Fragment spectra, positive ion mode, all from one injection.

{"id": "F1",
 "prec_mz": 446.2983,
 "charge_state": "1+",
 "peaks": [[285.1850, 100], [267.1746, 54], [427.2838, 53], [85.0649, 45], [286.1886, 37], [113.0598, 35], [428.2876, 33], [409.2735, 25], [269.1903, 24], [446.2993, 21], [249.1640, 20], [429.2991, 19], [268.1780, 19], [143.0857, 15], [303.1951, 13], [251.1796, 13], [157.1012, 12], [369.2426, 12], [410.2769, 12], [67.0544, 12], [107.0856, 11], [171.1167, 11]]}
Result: Likely formula C27H40O5 ([M+H]+, ion C27H41O5+). Class: Steroids and steroid derivatives. What was isolated is the M+1 isotope of that ion. Confidence 0.82. Retention 305 s.

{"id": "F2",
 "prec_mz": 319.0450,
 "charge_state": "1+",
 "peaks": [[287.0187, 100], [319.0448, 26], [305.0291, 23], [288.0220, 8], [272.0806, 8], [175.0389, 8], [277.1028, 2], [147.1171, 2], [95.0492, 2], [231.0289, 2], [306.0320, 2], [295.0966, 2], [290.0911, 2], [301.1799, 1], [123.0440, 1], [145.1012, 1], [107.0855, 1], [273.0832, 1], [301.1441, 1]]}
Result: Tentatively Lateropyrone, COC(=O)c1oc(=O)c2c(O)c3c(=O)cc(C)oc3cc2c1O or a related isomer (C15H10O8, [M+H]+). Confidence 0.66. Retention 306 s.
Assigned peaks: 175.0389: C10H7O3+ loss of C5H4O5; 305.0291: C14H9O8+ loss of CH2; 319.0448: C15H11O8+ (precursor)
Chance of each structure for C15H10O8 [M+H]+: Lateropyrone, COC(=O)c1oc(=O)c2c(O)c3c(=O)cc(C)oc3cc2c1O, p=43%; COC(=O)c1c(C)c2c(=O)cc(O)c3c(O)oc(O)c(c1=O)c32, p=15%; not listed, p=42%

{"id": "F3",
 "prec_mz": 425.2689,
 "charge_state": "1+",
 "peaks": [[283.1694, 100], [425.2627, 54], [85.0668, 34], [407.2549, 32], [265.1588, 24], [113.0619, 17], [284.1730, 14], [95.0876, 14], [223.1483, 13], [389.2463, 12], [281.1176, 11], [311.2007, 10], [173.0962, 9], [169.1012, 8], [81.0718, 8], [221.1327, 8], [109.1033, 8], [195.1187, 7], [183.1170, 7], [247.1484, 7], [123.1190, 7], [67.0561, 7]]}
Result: By mass alone: 169.1012 C13H13+. No confident formula. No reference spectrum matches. Retention 310 s.

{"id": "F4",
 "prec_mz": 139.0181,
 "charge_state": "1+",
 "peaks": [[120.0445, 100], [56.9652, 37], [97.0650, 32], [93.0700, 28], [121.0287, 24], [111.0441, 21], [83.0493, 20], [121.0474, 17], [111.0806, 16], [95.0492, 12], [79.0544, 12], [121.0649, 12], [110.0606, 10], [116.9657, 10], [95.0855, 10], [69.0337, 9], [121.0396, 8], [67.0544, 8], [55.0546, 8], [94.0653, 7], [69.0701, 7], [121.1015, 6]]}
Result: Reads as calcium adduct ion (CaC4H7N2O+). A better scan would help confirm this. Confidence 0.77. Retention 314 s.

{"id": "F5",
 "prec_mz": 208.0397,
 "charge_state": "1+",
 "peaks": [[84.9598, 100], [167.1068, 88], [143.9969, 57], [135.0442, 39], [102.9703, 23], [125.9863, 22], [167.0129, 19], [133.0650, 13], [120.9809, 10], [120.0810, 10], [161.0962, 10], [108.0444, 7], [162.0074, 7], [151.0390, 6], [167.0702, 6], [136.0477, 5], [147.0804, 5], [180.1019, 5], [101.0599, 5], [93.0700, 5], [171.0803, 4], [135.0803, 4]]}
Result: Reads as calcium adduct ion (CaC7H10N3O2+). A better scan would help confirm this. Confidence 0.79. Retention 317 s.

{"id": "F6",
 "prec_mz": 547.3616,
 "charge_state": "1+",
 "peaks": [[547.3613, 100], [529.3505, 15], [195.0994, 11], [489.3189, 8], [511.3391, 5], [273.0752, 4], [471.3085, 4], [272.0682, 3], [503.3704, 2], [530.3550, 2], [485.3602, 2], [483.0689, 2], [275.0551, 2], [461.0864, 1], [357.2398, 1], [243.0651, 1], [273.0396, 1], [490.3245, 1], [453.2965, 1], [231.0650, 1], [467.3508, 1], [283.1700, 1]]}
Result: Likely formula C30H52O7 ([M+Na]+, ion C30H52NaO7+). Confidence 0.76. Retention 321 s.
Assigned peaks: 195.0994: C9H16NaO3+; 231.0650: C13H11O4+; 283.1700: C19H23O2+; 357.2398: C21H34NaO3+ loss of C9H18O4; 467.3508: C29H48NaO3+ loss of CH4O4; 471.3085: C27H44NaO5+ loss of C3H8O2; 485.3602: C29H50NaO4+ loss of CH2O3; 489.3189: C27H46NaO6+ loss of C3H6O; 503.3704: C29H52NaO5+ loss of CO2; 529.3505: C30H50NaO6+ loss of H2O; 547.3613: C30H52NaO7+ (precursor)

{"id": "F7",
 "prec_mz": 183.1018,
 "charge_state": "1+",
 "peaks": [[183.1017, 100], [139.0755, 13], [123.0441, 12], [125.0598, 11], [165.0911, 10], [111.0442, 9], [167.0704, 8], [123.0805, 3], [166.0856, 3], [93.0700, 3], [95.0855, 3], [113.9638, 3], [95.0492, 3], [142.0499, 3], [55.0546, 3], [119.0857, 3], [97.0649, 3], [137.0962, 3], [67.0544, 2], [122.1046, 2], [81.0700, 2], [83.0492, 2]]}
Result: Likely formula C10H14O3 ([M+H]+, ion C10H15O3+). Confidence 0.87. Retention 323 s.
Assigned peaks: 55.0546: C4H7+ loss of C6H8O3; 67.0544: C5H7+ loss of C5H8O3; 81.0700: C6H9+ loss of C4H6O3; 83.0492: C5H7O+ loss of C5H8O2; 93.0700: C7H9+ loss of C3H6O3; 95.0492: C6H7O+ loss of C4H8O2; 95.0855: C7H11+ loss of C3H4O3; 97.0649: C6H9O+ loss of C4H6O2; 111.0442: C6H7O2+ loss of C4H8O; 119.0857: C9H11+ loss of CH2O2 + H2O; 123.0441: C7H7O2+ loss of C3H8O; 123.0805: C8H11O+ loss of C2H4O2; 125.0598: C7H9O2+ loss of C3H6O; 137.0962: C9H13O+ loss of CH2O2; 139.0755: C8H11O2+ loss of C2H4O; 165.0911: C10H13O2+ loss of H2O; 167.0704: C9H11O3+ loss of CH4; 183.1017: C10H15O3+ (precursor)

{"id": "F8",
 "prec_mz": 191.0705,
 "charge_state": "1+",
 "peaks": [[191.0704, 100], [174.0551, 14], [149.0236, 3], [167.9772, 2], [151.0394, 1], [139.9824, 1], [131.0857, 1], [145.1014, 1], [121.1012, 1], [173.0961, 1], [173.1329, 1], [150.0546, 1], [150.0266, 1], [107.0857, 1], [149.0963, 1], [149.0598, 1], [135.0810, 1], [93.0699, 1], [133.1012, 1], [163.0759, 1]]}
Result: Ion formula C11H11O3+; adduct and structure open. May be an in-source fragment. Retention 325 s.

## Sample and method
Organism or sample type: Alternaria
Instrument: Q Exactive
Extract: ethyl acetate
Method: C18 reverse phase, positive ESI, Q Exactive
Time: 3 weeks
Material: fungal culture extract
Project: Chemical and Genetic Fungal Diversity
Keywords: LCMS, ALTERNARIA
